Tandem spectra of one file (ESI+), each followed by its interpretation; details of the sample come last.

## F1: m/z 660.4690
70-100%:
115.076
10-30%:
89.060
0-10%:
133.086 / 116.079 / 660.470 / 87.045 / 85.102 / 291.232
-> Ion formula probably C35H66NO10+. RT 5.8 min.
Fragment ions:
- 85.102 = C6H13+
- 87.045 = C4H7O2+
- 115.076 = C6H11O2+
- 291.232 = C19H31O2+
- 660.470 = C35H66NO10+ precursor

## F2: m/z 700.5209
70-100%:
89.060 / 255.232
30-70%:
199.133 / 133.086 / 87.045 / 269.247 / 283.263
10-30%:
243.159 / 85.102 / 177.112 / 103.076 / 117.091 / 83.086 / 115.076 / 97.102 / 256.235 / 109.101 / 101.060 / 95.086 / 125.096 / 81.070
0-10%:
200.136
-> C35H74NO12+; most likely C35H70O12 as [M+NH4]+. No structure assigned. This scan alone may not settle the call. RT 5.8 min.
Structure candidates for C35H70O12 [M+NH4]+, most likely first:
- 0.13 CCCCCCCCCCCCCCC(=O)OCCOCCOCCOCCOCCOCCOCCOCCOCCOCCO (in silico)
- 0.87 other
Fragment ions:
- 81.070 = C6H9+
- 83.086 = C6H11+
- 85.102 = C6H13+
- 87.045 = C4H7O2+
- 89.060 = C4H9O2+
- 95.086 = C7H11+
- 97.102 = C7H13+
- 101.060 = C5H9O2+
- 103.076 = C5H11O2+
- 109.101 = C8H13+
- 115.076 = C6H11O2+
- 117.091 = C6H13O2+
- 177.112 = C8H17O4+
- 199.133 = C11H19O3+
- 243.159 = C13H23O4+
- 255.232 = C16H31O2+
- 269.247 = C17H33O2+
- 283.263 = C18H35O2+

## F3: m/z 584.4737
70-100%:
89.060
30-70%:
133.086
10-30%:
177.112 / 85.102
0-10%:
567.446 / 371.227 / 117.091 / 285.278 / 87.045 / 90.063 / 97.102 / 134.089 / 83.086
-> [M+NH4]+ of C30H62O9; a weak lead is CCCCCCCCCCCCCCOCCOCCOCCOCCOCCOCCOCCOCCO or something close to it. Class: Organooxygen compounds. RT 5.8 min.
Structure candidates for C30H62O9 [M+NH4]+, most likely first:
- 0.65 CCCCCCCCCCCCCCOCCOCCOCCOCCOCCOCCOCCOCCO
- 0.35 other
Fragment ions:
- 83.086 = C6H11+
- 85.102 = C6H13+
- 87.045 = C4H7O2+
- 89.060 = C4H9O2+
- 97.102 = C7H13+
- 117.091 = C6H13O2+
- 177.112 = C8H17O4+
- 285.278 = C18H37O2+
- 371.227 = C16H35O9+
- 567.446 = C30H63O9+

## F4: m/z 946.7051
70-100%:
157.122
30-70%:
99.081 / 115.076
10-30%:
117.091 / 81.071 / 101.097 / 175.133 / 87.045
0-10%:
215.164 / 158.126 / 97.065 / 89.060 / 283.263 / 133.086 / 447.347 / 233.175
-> Ion formula probably C48H100NO16+. RT 5.8 min.
Structure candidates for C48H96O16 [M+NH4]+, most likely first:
- 0.10 C=CCOCC(C)OCC(C)OCC(C)OCC(C)OCC(C)OCC(C)OCC(C)OCC(C)OCC(C)OCC(C)OCC(C)OCC(C)OCC(C)OCC(C)OCC(C)O (in silico)
- 0.04 C=CCOC(C)COC(C)COC(C)COC(C)COC(C)COC(C)COC(C)COC(C)COC(C)COC(C)COC(C)COC(C)COC(C)COC(C)COC(C)CO (in silico)
- 0.86 other
Fragment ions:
- 81.071 = C6H9+
- 87.045 = C4H7O2+
- 89.060 = C4H9O2+
- 97.065 = C6H9O+
- 99.081 = C6H11O+
- 101.097 = C6H13O+
- 115.076 = C6H11O2+
- 117.091 = C6H13O2+
- 157.122 = C9H17O2+
- 175.133 = C9H19O3+
- 215.164 = C12H23O3+
- 233.175 = C12H25O4+
- 283.263 = C18H35O2+
- 447.347 = C28H47O4+

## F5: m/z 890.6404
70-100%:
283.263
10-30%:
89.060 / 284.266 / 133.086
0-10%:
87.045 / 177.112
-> Likely CCCCCCCCCCCCCCCC(=O)OCCOCCOCCOCCOCCOCCOCCOCCOCCOCCOCCOCCOCCOCCO or a close isomer (C44H88O16, [M+NH4]+). RT 5.8 min.
Structure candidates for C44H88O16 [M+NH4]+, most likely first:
- 0.73 CCCCCCCCCCCCCCCC(=O)OCCOCCOCCOCCOCCOCCOCCOCCOCCOCCOCCOCCOCCOCCO
- 0.27 other
Fragment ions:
- 87.045 = C4H7O2+
- 89.060 = C4H9O2+
- 177.112 = C8H17O4+
- 283.263 = C18H35O2+

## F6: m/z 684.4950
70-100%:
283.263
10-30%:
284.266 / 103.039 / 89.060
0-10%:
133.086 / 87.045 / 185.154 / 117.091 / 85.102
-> Candidate ion formulas, none certain: C38H71NO7P+ (score 0.64, explains 89%). The first would be C38H70NO7P as [M+H]+. Under C38H71NO7P+: fragments: 283.263 C18H35O2+, 185.154 C11H21O2+, 117.091 C6H13O2+, 103.039 C4H7O3+, 87.045 C4H7O2+, 85.102 C6H13+. RT 5.8 min.

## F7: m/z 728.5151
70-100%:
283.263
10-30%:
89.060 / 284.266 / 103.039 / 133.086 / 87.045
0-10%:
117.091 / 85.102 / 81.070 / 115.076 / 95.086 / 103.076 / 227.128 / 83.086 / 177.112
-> [M+NH4]+ of C36H70O13; a weak lead is CCCCCCCCCCCCCCCC(=O)OCCOCCOCCOCCOCCOCCOCCOCCOCCOCC(=O)O or something close to it. Class: Carboxylic acids and derivatives. RT 5.8 min.
Structure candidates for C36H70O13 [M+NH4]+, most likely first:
- 0.64 CCCCCCCCCCCCCCCC(=O)OCCOCCOCCOCCOCCOCCOCCOCCOCCOCC(=O)O
- 0.36 other
Fragment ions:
- 81.070 = C6H9+
- 83.086 = C6H11+
- 85.102 = C6H13+
- 87.045 = C4H7O2+
- 89.060 = C4H9O2+
- 95.086 = C7H11+
- 103.039 = C4H7O3+
- 103.076 = C5H11O2+
- 115.076 = C6H11O2+
- 117.091 = C6H13O2+
- 177.112 = C8H17O4+
- 227.128 = C12H19O4+
- 283.263 = C18H35O2+

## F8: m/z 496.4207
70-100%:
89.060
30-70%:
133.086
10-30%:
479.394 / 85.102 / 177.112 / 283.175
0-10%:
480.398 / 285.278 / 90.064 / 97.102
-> [M+NH4]+ of C26H54O7; a weak lead is 3,6,9,12,15,18-Hexaoxadotriacontan-1-ol, CCCCCCCCCCCCCCOCCOCCOCCOCCOCCOCCO or something close to it. Class: Organooxygen compounds. RT 5.8 min.
Structure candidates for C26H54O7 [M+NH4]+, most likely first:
- 0.59 3,6,9,12,15,18-Hexaoxadotriacontan-1-ol, CCCCCCCCCCCCCCOCCOCCOCCOCCOCCOCCO
- 0.41 other
Fragment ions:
- 85.102 = C6H13+
- 97.102 = C7H13+
- 283.175 = C12H27O7+
- 479.394 = C26H55O7+

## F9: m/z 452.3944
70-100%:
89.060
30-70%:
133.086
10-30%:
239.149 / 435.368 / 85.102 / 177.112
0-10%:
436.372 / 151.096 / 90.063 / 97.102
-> [M+NH4]+ of C24H50O6; a weak lead is CCCCCCCCCCCCCCOCCOCCOCCOCCOCCO or something close to it. Class: Organooxygen compounds. RT 5.8 min.
Structure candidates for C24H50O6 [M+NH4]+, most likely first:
- 0.55 CCCCCCCCCCCCCCOCCOCCOCCOCCOCCO
- 0.45 other
Fragment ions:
- 85.102 = C6H13+
- 97.102 = C7H13+
- 151.096 = C6H15O4+
- 239.149 = C10H23O6+
- 435.368 = C24H51O6+

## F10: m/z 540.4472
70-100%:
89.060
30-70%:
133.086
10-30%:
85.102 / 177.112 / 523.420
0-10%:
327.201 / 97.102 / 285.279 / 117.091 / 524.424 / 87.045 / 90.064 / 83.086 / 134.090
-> [M+NH4]+ of C28H58O8; a weak lead is CCCCCCCCCCCCCCOCCOCCOCCOCCOCCOCCOCCO or something close to it. Class: Organooxygen compounds. RT 5.8 min.
Structure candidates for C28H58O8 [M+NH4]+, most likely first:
- 0.53 CCCCCCCCCCCCCCOCCOCCOCCOCCOCCOCCOCCO
- 0.47 other
Fragment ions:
- 83.086 = C6H11+
- 85.102 = C6H13+
- 87.045 = C4H7O2+
- 97.102 = C7H13+
- 117.091 = C6H13O2+
- 285.279 = C18H37O2+
- 327.201 = C14H31O8+
- 523.420 = C28H59O8+

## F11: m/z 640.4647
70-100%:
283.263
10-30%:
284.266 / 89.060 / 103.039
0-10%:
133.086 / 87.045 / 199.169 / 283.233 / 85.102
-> [M+NH4]+ of C32H62O11; a weak lead is CCCCCCCCCCCCCCCC(=O)OCCOCCOCCOCCOCCOCCOCCOCC(=O)O or something close to it. Class: Carboxylic acids and derivatives. RT 5.8 min.
Structure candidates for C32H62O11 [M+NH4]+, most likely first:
- 0.65 CCCCCCCCCCCCCCCC(=O)OCCOCCOCCOCCOCCOCCOCCOCC(=O)O
- 0.35 other
Fragment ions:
- 85.102 = C6H13+
- 87.045 = C4H7O2+
- 89.060 = C4H9O2+
- 103.039 = C4H7O3+
- 199.169 = C12H23O2+
- 283.263 = C18H35O2+

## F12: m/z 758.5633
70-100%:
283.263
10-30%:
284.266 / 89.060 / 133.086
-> [M+NH4]+ of C38H76O13; a weak lead is CCCCCCCCCCCCCCCC(=O)OCCOCCOCCOCCOCCOCCOCCOCCOCCOCCOCCO or something close to it. RT 5.8 min.
Structure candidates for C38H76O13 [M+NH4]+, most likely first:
- 0.67 CCCCCCCCCCCCCCCC(=O)OCCOCCOCCOCCOCCOCCOCCOCCOCCOCCOCCO
- 0.33 other
Fragment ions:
- 89.060 = C4H9O2+
- 283.263 = C18H35O2+

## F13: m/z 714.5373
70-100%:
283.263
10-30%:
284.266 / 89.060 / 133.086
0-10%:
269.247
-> Likely CCCCCCCCCCCCCCCC(=O)OCCOCCOCCOCCOCCOCCOCCOCCOCCOCCO or a close isomer (C36H72O12, [M+NH4]+). Class: Fatty Acyls. RT 5.8 min.
Structure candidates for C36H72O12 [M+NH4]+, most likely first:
- 0.74 CCCCCCCCCCCCCCCC(=O)OCCOCCOCCOCCOCCOCCOCCOCCOCCOCCO
- 0.26 other
Fragment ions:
- 89.060 = C4H9O2+
- 269.247 = C17H33O2+
- 283.263 = C18H35O2+

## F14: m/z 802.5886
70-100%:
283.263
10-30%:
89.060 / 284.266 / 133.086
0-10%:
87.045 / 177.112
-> Likely CCCCCCCCCCCCCCCC(=O)OCCOCCOCCOCCOCCOCCOCCOCCOCCOCCOCCOCCO or a close isomer (C40H80O14, [M+NH4]+). Class: Fatty Acyls. RT 5.8 min.
Structure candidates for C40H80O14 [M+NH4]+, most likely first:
- 0.72 CCCCCCCCCCCCCCCC(=O)OCCOCCOCCOCCOCCOCCOCCOCCOCCOCCOCCOCCO
- 0.28 other
Fragment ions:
- 87.045 = C4H7O2+
- 89.060 = C4H9O2+
- 177.112 = C8H17O4+
- 283.263 = C18H35O2+

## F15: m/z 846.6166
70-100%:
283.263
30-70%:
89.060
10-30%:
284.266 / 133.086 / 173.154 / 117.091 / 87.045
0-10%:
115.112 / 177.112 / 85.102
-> Likely CCCCCCCCCCCCCCCC(=O)OCCOCCOCCOCCOCCOCCOCCOCCOCCOCCOCCOCCOCCO or a close isomer (C42H84O15, [M+NH4]+). RT 5.8 min.
Structure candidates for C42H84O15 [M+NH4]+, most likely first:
- 0.71 CCCCCCCCCCCCCCCC(=O)OCCOCCOCCOCCOCCOCCOCCOCCOCCOCCOCCOCCOCCO
- 0.29 other
Fragment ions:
- 85.102 = C6H13+
- 87.045 = C4H7O2+
- 89.060 = C4H9O2+
- 115.112 = C7H15O+
- 117.091 = C6H13O2+
- 173.154 = C10H21O2+
- 177.112 = C8H17O4+
- 283.263 = C18H35O2+

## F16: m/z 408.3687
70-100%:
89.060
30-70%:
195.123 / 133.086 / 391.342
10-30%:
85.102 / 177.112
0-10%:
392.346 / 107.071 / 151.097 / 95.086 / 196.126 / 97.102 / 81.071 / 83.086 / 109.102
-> [M+NH4]+ of C22H46O5; a weak lead is 2-[2-[2-(2-tetradecoxyethoxy)ethoxy]ethoxy]ethanol, CCCCCCCCCCCCCCOCCOCCOCCOCCO or something close to it. RT 5.8 min.
Structure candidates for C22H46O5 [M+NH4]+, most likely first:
- 0.69 2-[2-[2-(2-tetradecoxyethoxy)ethoxy]ethoxy]ethanol, CCCCCCCCCCCCCCOCCOCCOCCOCCO
- 0.31 other
Fragment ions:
- 81.071 = C6H9+
- 83.086 = C6H11+
- 85.102 = C6H13+
- 95.086 = C7H11+
- 97.102 = C7H13+
- 107.071 = C4H11O3+
- 109.102 = C8H13+
- 151.097 = C6H15O4+
- 195.123 = C8H19O5+
- 391.342 = C22H47O5+

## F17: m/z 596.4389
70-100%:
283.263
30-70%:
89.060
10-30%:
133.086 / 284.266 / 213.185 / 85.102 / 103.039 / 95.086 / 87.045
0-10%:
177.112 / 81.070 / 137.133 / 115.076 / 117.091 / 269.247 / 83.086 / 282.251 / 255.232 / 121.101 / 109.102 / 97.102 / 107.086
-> Small ions: 137.133 C10H17+, 121.101 C9H13+, 117.091 C6H13O2+, 115.076 C6H11O2+, 109.102 C8H13+, 107.086 C8H11+, 103.039 C4H7O3+, 97.102 C7H13+, 95.086 C7H11+, 89.060 C4H9O2+, 87.045 C4H7O2+, 85.102 C6H13+, 83.086 C6H11+, 81.070 C6H9+. Commonly read as 89.060 (polyethylene glycol unit), though other structures fit. RT 5.8 min.

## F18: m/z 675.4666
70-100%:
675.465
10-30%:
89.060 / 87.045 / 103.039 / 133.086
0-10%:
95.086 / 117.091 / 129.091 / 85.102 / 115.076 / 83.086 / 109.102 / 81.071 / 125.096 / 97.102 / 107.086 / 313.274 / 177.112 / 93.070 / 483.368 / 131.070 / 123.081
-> C34H68NaO11+; most likely C34H68O11 as [M+Na]+. No structure assigned. Another ion of the same compound would help confirm this. RT 5.8 min.
Fragment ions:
- 81.071 = C6H9+
- 83.086 = C6H11+
- 85.102 = C6H13+
- 87.045 = C4H7O2+
- 89.060 = C4H9O2+
- 93.070 = C7H9+
- 95.086 = C7H11+
- 97.102 = C7H13+
- 103.039 = C4H7O3+
- 107.086 = C8H11+
- 109.102 = C8H13+
- 115.076 = C6H11O2+
- 117.091 = C6H13O2+
- 129.091 = C7H13O2+
- 131.070 = C6H11O3+
- 177.112 = C8H17O4+
- 313.274 = C19H37O3+
- 483.368 = C26H52NaO6+
- 675.465 = C34H68NaO11+ precursor

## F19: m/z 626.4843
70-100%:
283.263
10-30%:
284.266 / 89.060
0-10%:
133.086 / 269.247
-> Likely CCCCCCCCCCCCCCCC(=O)OCCOCCOCCOCCOCCOCCOCCOCCO or a close isomer (C32H64O10, [M+NH4]+). Class: Fatty Acyls. RT 5.8 min.
Structure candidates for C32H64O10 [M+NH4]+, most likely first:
- 0.79 CCCCCCCCCCCCCCCC(=O)OCCOCCOCCOCCOCCOCCOCCOCCO
- 0.21 other
Fragment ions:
- 89.060 = C4H9O2+
- 269.247 = C17H33O2+
- 283.263 = C18H35O2+

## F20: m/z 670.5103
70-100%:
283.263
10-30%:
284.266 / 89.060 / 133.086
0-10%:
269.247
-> [M+NH4]+ of C34H68O11; a weak lead is CCCCCCCCCCCCCCCC(=O)OCCOCCOCCOCCOCCOCCOCCOCCOCCO or something close to it. Class: Fatty Acyls. RT 5.8 min.
Structure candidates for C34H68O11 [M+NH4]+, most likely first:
- 0.70 CCCCCCCCCCCCCCCC(=O)OCCOCCOCCOCCOCCOCCOCCOCCOCCO
- 0.30 other
Fragment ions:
- 89.060 = C4H9O2+
- 269.247 = C17H33O2+
- 283.263 = C18H35O2+

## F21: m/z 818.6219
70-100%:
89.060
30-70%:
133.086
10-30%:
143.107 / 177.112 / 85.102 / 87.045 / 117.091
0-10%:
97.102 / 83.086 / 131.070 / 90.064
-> C41H88NO14+; most likely C41H84O14 as [M+NH4]+. No structure assigned. RT 5.8 min.
Structure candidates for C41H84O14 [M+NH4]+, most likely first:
- 0.50 CCCCCCCCCCCCCCCOCCOCCOCCOCCOCCOCCOCCOCCOCCOCCOCCOCCOCCO
- 0.50 other
Fragment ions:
- 83.086 = C6H11+
- 85.102 = C6H13+
- 87.045 = C4H7O2+
- 89.060 = C4H9O2+
- 97.102 = C7H13+
- 117.091 = C6H13O2+
- 131.070 = C6H11O3+
- 143.107 = C8H15O2+
- 177.112 = C8H17O4+

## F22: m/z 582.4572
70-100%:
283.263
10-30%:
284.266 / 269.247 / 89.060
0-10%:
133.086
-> Likely CCCCCCCCCCCCCCCC(=O)OCCOCCOCCOCCOCCOCCOCCO or a close isomer (C30H60O9, [M+NH4]+). Class: Fatty Acyls. RT 5.8 min.
Structure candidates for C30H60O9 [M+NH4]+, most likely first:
- 0.74 CCCCCCCCCCCCCCCC(=O)OCCOCCOCCOCCOCCOCCOCCO
- 0.26 other
Fragment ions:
- 89.060 = C4H9O2+
- 269.247 = C17H33O2+
- 283.263 = C18H35O2+

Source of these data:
Listed for the study as a whole: Homo sapiens, environmental samples
Instrument: Orbitrap (Q-Exactive)
Preparation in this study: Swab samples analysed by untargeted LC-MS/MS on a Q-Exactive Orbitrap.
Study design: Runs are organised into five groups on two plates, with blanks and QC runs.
Material: swab
Accession: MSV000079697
